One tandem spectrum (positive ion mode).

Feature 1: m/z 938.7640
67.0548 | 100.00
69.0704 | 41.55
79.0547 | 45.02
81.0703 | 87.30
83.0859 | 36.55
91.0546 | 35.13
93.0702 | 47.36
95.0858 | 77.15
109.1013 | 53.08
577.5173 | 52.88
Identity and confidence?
By mass alone: 109.1013 C8H13+, 95.0858 C7H11+, 93.0702 C7H9+, 91.0546 C7H7+, 83.0859 C6H11+, 81.0703 C6H9+, 79.0547 C6H7+, 69.0704 C5H9+, 67.0548 C5H7+. Commonly read as 91.0546 (benzyl or tropylium), though other structures fit. Observed at 4.4 min.

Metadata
Instrument: Q Exactive Plus
Study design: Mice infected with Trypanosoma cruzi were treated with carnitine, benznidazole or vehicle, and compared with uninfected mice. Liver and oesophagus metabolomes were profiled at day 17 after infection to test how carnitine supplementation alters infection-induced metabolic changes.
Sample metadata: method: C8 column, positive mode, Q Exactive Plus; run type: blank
Title: carnitine treatment, acute stage Chagas disease, liver and oesophagus, positive mode
